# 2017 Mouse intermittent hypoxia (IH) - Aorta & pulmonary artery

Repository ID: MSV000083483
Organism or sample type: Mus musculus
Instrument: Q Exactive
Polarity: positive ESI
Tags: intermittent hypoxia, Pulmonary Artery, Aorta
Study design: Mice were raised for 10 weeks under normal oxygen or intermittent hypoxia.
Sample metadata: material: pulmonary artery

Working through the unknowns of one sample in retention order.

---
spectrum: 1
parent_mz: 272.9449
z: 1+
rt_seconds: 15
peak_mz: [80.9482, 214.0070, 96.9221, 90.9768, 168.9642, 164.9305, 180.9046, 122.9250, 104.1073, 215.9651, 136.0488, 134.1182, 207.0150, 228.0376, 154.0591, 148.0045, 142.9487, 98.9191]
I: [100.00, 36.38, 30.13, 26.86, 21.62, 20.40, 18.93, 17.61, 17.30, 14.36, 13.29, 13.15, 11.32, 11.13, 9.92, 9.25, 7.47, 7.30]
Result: Unknown.

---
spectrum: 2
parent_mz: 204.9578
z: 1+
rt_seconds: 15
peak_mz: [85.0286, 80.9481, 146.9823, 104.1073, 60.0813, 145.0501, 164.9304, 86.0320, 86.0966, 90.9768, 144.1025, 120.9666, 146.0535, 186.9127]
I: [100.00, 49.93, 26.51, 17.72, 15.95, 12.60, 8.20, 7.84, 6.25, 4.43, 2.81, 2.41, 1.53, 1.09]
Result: Not annotated.

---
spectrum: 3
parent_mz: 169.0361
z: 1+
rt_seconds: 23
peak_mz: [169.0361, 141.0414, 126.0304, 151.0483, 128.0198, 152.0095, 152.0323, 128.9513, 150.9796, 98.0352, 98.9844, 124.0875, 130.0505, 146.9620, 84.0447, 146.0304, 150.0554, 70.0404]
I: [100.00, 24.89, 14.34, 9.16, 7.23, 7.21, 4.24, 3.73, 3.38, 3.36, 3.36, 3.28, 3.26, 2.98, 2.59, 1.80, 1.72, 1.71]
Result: Likely Uric acid, O=c1[nH]c(=O)c2[nH]c(O)nc2[nH]1 (C5H4N4O3, [M+H]+). Likely class: Imidazopyrimidines.
Ranked candidates for C5H4N4O3 [M+H]+: Uric acid, O=c1[nH]c(=O)c2[nH]c(O)nc2[nH]1, p=75%; 2,4-dihydro-1H-pyrazolo[4,3-d]pyrimidine-3,5,7-trione, O=c1[nH]c(=O)c2[nH][nH]c(=O)c2[nH]1, p=5%; not listed, p=20%
Peak assignments: m/z 98.0352 C3H4N3O+ (C2HNO2 lost); m/z 126.0304 C4H4N3O2+ (HNCO lost); m/z 141.0414 C4H5N4O2+ (CO lost); m/z 169.0361 C5H5N4O3+ (precursor)

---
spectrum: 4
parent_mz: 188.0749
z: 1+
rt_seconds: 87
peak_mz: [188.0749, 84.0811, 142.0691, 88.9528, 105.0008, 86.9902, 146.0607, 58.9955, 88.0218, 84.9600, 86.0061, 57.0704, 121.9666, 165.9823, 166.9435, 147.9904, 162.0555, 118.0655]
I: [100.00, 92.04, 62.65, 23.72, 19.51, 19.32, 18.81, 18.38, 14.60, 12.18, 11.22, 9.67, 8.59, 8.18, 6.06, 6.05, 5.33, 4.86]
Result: C8H14NO2S+; most likely C8H13NO2S as [M+H]+. No structure assigned.
Ranked candidates for C8H13NO2S [M+H]+: CCCCC1=NC(C(=O)O)CS1 (in silico), p=14%; CC(C)CC1=NC(C(=O)O)CS1, p=12%; 2-butan-2-yl-4,5-dihydro-1,3-thiazole-4-carboxylic acid, CCC(C)C1=NC(C(=O)O)CS1, p=9%; not listed, p=65%
Peak assignments: m/z 57.0704 C4H9+; m/z 58.9955 C2H3S+; m/z 84.0811 C5H10N+; m/z 86.0061 C3H4NS+; m/z 86.9902 C3H3OS+; m/z 88.0218 C3H6NS+; m/z 105.0008 C3H5O2S+ (C5H9N lost); m/z 118.0655 C8H8N+ (H6O2S lost); m/z 142.0691 C7H12NS+ (CH2O2 lost); m/z 188.0749 C8H14NO2S+ (precursor)

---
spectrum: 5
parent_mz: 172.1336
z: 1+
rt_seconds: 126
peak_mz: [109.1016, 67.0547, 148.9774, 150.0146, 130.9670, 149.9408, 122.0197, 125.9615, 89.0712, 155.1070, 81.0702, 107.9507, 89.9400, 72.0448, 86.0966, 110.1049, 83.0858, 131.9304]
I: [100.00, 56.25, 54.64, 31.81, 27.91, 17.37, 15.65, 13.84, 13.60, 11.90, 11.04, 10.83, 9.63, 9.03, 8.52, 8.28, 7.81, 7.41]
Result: Ion formula probably C9H18NO2+. The call may need more than this one scan.

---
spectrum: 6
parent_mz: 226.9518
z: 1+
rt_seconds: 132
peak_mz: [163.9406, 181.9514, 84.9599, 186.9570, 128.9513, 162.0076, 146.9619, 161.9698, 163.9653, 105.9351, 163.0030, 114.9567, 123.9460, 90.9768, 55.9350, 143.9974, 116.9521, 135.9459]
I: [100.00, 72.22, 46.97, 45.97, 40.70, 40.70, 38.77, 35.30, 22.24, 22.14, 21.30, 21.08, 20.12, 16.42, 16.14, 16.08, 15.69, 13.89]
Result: Reads as inorganic or metal-containing ion.

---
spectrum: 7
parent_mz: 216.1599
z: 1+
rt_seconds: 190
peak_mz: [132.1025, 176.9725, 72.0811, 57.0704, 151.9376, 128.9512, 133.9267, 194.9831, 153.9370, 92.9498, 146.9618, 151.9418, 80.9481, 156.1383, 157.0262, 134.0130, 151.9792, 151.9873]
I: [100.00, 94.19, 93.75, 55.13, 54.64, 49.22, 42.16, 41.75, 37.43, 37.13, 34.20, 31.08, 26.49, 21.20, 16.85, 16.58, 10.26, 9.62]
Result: C11H22NO3+; most likely C11H21NO3 as [M+H]+. No structure assigned. Some main peaks are unassigned, so the spectrum may be mixed.

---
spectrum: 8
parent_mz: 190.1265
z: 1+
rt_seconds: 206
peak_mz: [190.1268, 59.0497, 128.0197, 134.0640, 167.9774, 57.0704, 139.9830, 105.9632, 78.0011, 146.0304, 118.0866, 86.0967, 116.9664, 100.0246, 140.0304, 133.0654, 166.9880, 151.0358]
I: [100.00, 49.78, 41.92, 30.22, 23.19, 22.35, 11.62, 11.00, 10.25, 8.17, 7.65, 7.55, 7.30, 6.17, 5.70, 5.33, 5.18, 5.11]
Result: Ion formula probably C9H20NOS+.

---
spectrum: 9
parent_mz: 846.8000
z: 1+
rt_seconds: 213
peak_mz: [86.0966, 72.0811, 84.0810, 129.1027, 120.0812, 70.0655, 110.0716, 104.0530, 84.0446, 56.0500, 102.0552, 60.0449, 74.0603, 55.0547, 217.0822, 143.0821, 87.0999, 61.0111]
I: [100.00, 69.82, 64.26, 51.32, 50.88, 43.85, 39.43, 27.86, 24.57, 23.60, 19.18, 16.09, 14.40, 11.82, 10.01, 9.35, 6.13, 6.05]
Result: Small ions: 143.0821 C6H11N2O2+, 129.1027 C6H13N2O+, 120.0812 C8H10N+, 110.0716 C5H8N3+, 102.0552 C4H8NO2+, 86.0966 C5H12N+, 84.0810 C5H10N+, 84.0446 C4H6NO+, 74.0603 C3H8NO+, 72.0811 C4H10N+, 70.0655 C4H8N+, 60.0449 C2H6NO+, 56.0500 C3H6N+, 55.0547 C4H7+. Often a marker: 120.0812 (phenylalanine immonium), 110.0716 (histidine immonium), 86.0966 (leucine or isoleucine immonium); isomers are possible.

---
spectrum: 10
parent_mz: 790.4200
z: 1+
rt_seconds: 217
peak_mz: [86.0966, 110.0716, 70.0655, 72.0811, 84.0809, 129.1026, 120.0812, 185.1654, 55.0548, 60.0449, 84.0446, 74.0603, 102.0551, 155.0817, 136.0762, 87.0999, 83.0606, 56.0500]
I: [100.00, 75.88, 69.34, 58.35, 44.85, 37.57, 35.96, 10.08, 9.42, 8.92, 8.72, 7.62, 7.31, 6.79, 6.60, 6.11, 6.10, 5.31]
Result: Small ions: 136.0762 C8H10NO+, 129.1026 C6H13N2O+, 120.0812 C8H10N+, 110.0716 C5H8N3+, 102.0551 C4H8NO2+, 86.0966 C5H12N+, 84.0809 C5H10N+, 84.0446 C4H6NO+, 83.0606 C4H7N2+, 74.0603 C3H8NO+, 72.0811 C4H10N+, 70.0655 C4H8N+, 60.0449 C2H6NO+, 56.0500 C3H6N+, 55.0548 C4H7+. Often a marker: 120.0812 (phenylalanine immonium), 110.0716 (histidine immonium), 86.0966 (leucine or isoleucine immonium); isomers are possible.

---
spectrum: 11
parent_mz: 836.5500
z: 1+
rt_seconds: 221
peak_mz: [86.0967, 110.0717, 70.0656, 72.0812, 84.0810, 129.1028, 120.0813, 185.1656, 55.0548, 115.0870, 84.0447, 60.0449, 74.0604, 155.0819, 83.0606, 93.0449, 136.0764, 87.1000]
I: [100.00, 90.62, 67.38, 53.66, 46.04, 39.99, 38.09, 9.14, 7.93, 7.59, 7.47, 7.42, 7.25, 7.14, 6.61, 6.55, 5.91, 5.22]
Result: Small ions: 155.0819 C7H11N2O2+, 136.0764 C8H10NO+, 129.1028 C6H13N2O+, 120.0813 C8H10N+, 115.0870 C5H11N2O+, 93.0449 C5H5N2+, 86.0967 C5H12N+, 84.0810 C5H10N+, 84.0447 C4H6NO+, 83.0606 C4H7N2+, 74.0604 C3H8NO+, 72.0812 C4H10N+, 70.0656 C4H8N+, 60.0449 C2H6NO+, 55.0548 C4H7+. Often a marker: 120.0813 (phenylalanine immonium), 86.0967 (leucine or isoleucine immonium), 84.0810 (lysine or pipecolate immonium); isomers are possible.

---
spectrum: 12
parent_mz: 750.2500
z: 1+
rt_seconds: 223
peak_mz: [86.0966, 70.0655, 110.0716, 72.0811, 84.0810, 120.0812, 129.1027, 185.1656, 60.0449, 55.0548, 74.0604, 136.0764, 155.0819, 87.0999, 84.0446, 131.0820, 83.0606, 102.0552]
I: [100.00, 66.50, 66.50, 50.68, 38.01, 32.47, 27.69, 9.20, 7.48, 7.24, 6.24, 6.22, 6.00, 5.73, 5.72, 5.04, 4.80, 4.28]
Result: Small ions: 155.0819 C7H11N2O2+, 136.0764 C8H10NO+, 131.0820 C5H11N2O2+, 129.1027 C6H13N2O+, 120.0812 C8H10N+, 110.0716 C5H8N3+, 86.0966 C5H12N+, 84.0810 C5H10N+, 84.0446 C4H6NO+, 74.0604 C3H8NO+, 72.0811 C4H10N+, 70.0655 C4H8N+, 60.0449 C2H6NO+, 55.0548 C4H7+. Often a marker: 120.0812 (phenylalanine immonium), 110.0716 (histidine immonium), 86.0966 (leucine or isoleucine immonium); isomers are possible.

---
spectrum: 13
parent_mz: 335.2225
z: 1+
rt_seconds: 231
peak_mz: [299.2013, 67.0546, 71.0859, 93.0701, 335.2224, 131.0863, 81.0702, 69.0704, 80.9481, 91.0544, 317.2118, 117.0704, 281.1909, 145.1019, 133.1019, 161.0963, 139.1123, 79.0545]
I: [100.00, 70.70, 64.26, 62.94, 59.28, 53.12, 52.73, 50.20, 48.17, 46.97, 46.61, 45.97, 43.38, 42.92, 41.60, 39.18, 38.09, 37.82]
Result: Ion formula C20H31O4+; adduct and structure open. A better scan would help confirm this.
Peak assignments: m/z 67.0546 C5H7+; m/z 69.0704 C5H9+; m/z 71.0859 C5H11+; m/z 79.0545 C6H7+; m/z 81.0702 C6H9+; m/z 91.0544 C7H7+; m/z 93.0701 C7H9+; m/z 117.0704 C9H9+; m/z 131.0863 C10H11+; m/z 133.1019 C10H13+; m/z 139.1123 C9H15O+; m/z 145.1019 C11H13+; m/z 161.0963 C11H13O+; m/z 281.1909 C20H25O+ (3 H2O lost); m/z 299.2013 C20H27O2+ (2 H2O lost); m/z 317.2118 C20H29O3+ (H2O lost); m/z 335.2224 C20H31O4+ (precursor)

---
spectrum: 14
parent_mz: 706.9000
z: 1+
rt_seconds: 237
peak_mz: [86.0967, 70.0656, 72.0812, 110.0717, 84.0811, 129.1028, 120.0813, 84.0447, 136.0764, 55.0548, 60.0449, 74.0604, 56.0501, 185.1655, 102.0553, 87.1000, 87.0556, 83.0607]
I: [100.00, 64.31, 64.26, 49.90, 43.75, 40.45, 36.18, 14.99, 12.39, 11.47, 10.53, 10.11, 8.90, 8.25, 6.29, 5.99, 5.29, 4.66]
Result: Small ions: 136.0764 C8H10NO+, 129.1028 C6H13N2O+, 120.0813 C8H10N+, 102.0553 C4H8NO2+, 87.0556 C3H7N2O+, 86.0967 C5H12N+, 84.0811 C5H10N+, 84.0447 C4H6NO+, 74.0604 C3H8NO+, 72.0812 C4H10N+, 70.0656 C4H8N+, 60.0449 C2H6NO+, 56.0501 C3H6N+, 55.0548 C4H7+. Often a marker: 120.0813 (phenylalanine immonium), 84.0811 (lysine or pipecolate immonium), 70.0656 (proline immonium); isomers are possible.

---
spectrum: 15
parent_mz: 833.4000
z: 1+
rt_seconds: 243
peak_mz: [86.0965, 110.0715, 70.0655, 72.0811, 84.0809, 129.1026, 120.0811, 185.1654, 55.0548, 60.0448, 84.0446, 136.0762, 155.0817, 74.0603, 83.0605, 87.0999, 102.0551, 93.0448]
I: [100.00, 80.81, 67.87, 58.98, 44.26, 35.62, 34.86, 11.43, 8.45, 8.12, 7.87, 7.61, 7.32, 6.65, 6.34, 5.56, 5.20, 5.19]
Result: Small ions: 136.0762 C8H10NO+, 129.1026 C6H13N2O+, 120.0811 C8H10N+, 110.0715 C5H8N3+, 102.0551 C4H8NO2+, 93.0448 C5H5N2+, 86.0965 C5H12N+, 84.0809 C5H10N+, 84.0446 C4H6NO+, 83.0605 C4H7N2+, 74.0603 C3H8NO+, 72.0811 C4H10N+, 70.0655 C4H8N+, 60.0448 C2H6NO+, 55.0548 C4H7+. Often a marker: 120.0811 (phenylalanine immonium), 110.0715 (histidine immonium), 86.0965 (leucine or isoleucine immonium); isomers are possible.

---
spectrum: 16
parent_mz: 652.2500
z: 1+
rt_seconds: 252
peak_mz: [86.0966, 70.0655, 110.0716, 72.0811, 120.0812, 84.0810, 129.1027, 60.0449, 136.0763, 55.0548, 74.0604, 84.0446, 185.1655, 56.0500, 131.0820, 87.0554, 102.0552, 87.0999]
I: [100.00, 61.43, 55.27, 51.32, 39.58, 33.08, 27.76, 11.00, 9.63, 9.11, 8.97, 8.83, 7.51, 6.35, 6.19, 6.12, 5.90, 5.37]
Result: Small ions: 136.0763 C8H10NO+, 131.0820 C5H11N2O2+, 129.1027 C6H13N2O+, 120.0812 C8H10N+, 110.0716 C5H8N3+, 102.0552 C4H8NO2+, 87.0554 C3H7N2O+, 86.0966 C5H12N+, 84.0810 C5H10N+, 84.0446 C4H6NO+, 74.0604 C3H8NO+, 72.0811 C4H10N+, 70.0655 C4H8N+, 60.0449 C2H6NO+, 56.0500 C3H6N+, 55.0548 C4H7+. Often a marker: 120.0812 (phenylalanine immonium), 110.0716 (histidine immonium), 86.0966 (leucine or isoleucine immonium); isomers are possible.

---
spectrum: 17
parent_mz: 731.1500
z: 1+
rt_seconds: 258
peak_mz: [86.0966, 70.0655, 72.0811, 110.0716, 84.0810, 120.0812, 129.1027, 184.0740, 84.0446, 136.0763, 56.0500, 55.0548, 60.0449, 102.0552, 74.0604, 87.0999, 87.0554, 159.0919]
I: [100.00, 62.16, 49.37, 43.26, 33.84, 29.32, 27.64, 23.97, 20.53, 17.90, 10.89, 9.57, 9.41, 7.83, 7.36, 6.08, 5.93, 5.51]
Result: Small ions: 159.0919 C10H11N2+, 136.0763 C8H10NO+, 129.1027 C6H13N2O+, 120.0812 C8H10N+, 110.0716 C5H8N3+, 102.0552 C4H8NO2+, 87.0554 C3H7N2O+, 86.0966 C5H12N+, 84.0810 C5H10N+, 84.0446 C4H6NO+, 74.0604 C3H8NO+, 72.0811 C4H10N+, 70.0655 C4H8N+, 60.0449 C2H6NO+, 56.0500 C3H6N+, 55.0548 C4H7+. Often a marker: 136.0763 (tyrosine immonium), 120.0812 (phenylalanine immonium), 110.0716 (histidine immonium); isomers are possible.

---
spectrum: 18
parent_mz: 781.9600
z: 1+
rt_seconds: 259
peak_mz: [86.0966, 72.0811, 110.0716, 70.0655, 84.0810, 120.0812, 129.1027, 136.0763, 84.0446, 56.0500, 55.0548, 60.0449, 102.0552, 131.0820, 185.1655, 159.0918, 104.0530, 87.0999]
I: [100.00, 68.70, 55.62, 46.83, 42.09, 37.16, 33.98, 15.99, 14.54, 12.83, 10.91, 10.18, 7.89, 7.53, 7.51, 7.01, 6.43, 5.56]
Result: Small ions: 159.0918 C10H11N2+, 136.0763 C8H10NO+, 131.0820 C5H11N2O2+, 129.1027 C6H13N2O+, 120.0812 C8H10N+, 110.0716 C5H8N3+, 102.0552 C4H8NO2+, 86.0966 C5H12N+, 84.0810 C5H10N+, 84.0446 C4H6NO+, 72.0811 C4H10N+, 70.0655 C4H8N+, 60.0449 C2H6NO+, 56.0500 C3H6N+, 55.0548 C4H7+. Often a marker: 136.0763 (tyrosine immonium), 120.0812 (phenylalanine immonium), 110.0716 (histidine immonium); isomers are possible.

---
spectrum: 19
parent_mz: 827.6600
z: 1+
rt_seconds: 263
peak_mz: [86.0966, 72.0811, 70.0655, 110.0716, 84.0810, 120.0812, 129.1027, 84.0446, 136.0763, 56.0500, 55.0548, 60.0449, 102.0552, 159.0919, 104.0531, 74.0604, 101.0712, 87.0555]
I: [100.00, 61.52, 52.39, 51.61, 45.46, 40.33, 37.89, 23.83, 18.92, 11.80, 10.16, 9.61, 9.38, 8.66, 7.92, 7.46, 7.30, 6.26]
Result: Small ions: 159.0919 C10H11N2+, 136.0763 C8H10NO+, 129.1027 C6H13N2O+, 120.0812 C8H10N+, 110.0716 C5H8N3+, 102.0552 C4H8NO2+, 101.0712 C4H9N2O+, 87.0555 C3H7N2O+, 86.0966 C5H12N+, 84.0810 C5H10N+, 84.0446 C4H6NO+, 74.0604 C3H8NO+, 72.0811 C4H10N+, 70.0655 C4H8N+, 60.0449 C2H6NO+, 56.0500 C3H6N+, 55.0548 C4H7+. Often a marker: 136.0763 (tyrosine immonium), 120.0812 (phenylalanine immonium), 110.0716 (histidine immonium); isomers are possible.

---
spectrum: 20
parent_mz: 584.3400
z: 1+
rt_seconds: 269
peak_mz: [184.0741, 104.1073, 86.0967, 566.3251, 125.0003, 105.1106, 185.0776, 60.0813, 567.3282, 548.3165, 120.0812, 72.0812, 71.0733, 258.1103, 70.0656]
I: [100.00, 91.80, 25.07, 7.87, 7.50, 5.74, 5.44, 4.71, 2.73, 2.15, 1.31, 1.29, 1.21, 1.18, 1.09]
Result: Tentatively the lipid LPC 22:6;O (C30H50NO8P, [M+H]+).
Peak assignments: m/z 60.0813 C3H10N+; m/z 86.0967 C5H12N+; m/z 104.1073 C5H14NO+; m/z 125.0003 C2H6O4P+; m/z 184.0741 C5H15NO4P+; m/z 566.3251 C30H49NO7P+ (H2O lost)

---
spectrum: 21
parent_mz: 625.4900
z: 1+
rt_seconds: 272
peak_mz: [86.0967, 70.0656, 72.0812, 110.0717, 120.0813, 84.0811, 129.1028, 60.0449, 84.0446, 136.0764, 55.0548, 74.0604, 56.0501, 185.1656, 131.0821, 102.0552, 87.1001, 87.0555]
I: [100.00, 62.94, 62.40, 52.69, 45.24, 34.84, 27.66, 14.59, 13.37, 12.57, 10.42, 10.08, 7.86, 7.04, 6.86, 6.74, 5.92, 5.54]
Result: Small ions: 136.0764 C8H10NO+, 131.0821 C5H11N2O2+, 129.1028 C6H13N2O+, 120.0813 C8H10N+, 102.0552 C4H8NO2+, 87.0555 C3H7N2O+, 86.0967 C5H12N+, 84.0811 C5H10N+, 84.0446 C4H6NO+, 74.0604 C3H8NO+, 72.0812 C4H10N+, 70.0656 C4H8N+, 60.0449 C2H6NO+, 56.0501 C3H6N+, 55.0548 C4H7+. Often a marker: 120.0813 (phenylalanine immonium), 86.0967 (leucine or isoleucine immonium), 84.0811 (lysine or pipecolate immonium); isomers are possible.

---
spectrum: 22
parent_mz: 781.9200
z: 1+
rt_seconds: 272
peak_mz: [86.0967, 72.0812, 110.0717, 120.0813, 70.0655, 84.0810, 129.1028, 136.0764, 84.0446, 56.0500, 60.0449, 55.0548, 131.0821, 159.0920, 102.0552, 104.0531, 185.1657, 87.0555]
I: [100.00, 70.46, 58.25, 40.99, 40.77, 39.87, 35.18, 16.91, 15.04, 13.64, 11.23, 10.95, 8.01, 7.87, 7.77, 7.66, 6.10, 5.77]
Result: Small ions: 159.0920 C10H11N2+, 136.0764 C8H10NO+, 131.0821 C5H11N2O2+, 129.1028 C6H13N2O+, 120.0813 C8H10N+, 102.0552 C4H8NO2+, 87.0555 C3H7N2O+, 86.0967 C5H12N+, 84.0810 C5H10N+, 84.0446 C4H6NO+, 72.0812 C4H10N+, 70.0655 C4H8N+, 60.0449 C2H6NO+, 56.0500 C3H6N+, 55.0548 C4H7+. Often a marker: 136.0764 (tyrosine immonium), 120.0813 (phenylalanine immonium), 84.0810 (lysine or pipecolate immonium); isomers are possible.

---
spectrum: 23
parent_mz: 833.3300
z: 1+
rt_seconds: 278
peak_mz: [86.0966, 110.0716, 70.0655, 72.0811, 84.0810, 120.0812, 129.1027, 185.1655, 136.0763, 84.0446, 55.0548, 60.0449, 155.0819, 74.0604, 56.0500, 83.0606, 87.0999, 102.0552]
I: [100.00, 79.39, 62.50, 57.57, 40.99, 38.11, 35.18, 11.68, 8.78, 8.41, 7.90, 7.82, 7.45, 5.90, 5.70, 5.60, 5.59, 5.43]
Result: Small ions: 155.0819 C7H11N2O2+, 136.0763 C8H10NO+, 129.1027 C6H13N2O+, 120.0812 C8H10N+, 110.0716 C5H8N3+, 102.0552 C4H8NO2+, 86.0966 C5H12N+, 84.0810 C5H10N+, 84.0446 C4H6NO+, 83.0606 C4H7N2+, 74.0604 C3H8NO+, 72.0811 C4H10N+, 70.0655 C4H8N+, 60.0449 C2H6NO+, 56.0500 C3H6N+, 55.0548 C4H7+. Often a marker: 120.0812 (phenylalanine immonium), 110.0716 (histidine immonium), 86.0966 (leucine or isoleucine immonium); isomers are possible.

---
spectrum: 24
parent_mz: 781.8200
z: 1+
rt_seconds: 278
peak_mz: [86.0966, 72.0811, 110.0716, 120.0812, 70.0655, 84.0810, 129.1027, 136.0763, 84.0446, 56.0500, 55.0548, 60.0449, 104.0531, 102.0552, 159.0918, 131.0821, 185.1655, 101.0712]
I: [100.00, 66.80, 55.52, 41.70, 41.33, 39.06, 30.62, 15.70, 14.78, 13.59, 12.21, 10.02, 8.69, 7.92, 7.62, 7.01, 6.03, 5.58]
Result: Small ions: 159.0918 C10H11N2+, 136.0763 C8H10NO+, 131.0821 C5H11N2O2+, 129.1027 C6H13N2O+, 120.0812 C8H10N+, 110.0716 C5H8N3+, 102.0552 C4H8NO2+, 101.0712 C4H9N2O+, 86.0966 C5H12N+, 84.0810 C5H10N+, 84.0446 C4H6NO+, 72.0811 C4H10N+, 70.0655 C4H8N+, 60.0449 C2H6NO+, 56.0500 C3H6N+, 55.0548 C4H7+. Often a marker: 136.0763 (tyrosine immonium), 120.0812 (phenylalanine immonium), 110.0716 (histidine immonium); isomers are possible.

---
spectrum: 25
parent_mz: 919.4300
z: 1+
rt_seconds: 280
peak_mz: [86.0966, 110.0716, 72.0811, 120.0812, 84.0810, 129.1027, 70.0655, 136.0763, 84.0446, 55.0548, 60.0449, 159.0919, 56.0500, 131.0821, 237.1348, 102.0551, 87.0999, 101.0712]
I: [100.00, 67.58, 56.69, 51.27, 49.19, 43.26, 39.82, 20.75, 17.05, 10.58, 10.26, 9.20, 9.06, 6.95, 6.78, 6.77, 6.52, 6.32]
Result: Small ions: 159.0919 C10H11N2+, 136.0763 C8H10NO+, 131.0821 C5H11N2O2+, 129.1027 C6H13N2O+, 120.0812 C8H10N+, 110.0716 C5H8N3+, 102.0551 C4H8NO2+, 101.0712 C4H9N2O+, 86.0966 C5H12N+, 84.0810 C5H10N+, 84.0446 C4H6NO+, 72.0811 C4H10N+, 70.0655 C4H8N+, 60.0449 C2H6NO+, 56.0500 C3H6N+, 55.0548 C4H7+. Often a marker: 136.0763 (tyrosine immonium), 120.0812 (phenylalanine immonium), 110.0716 (histidine immonium); isomers are possible.
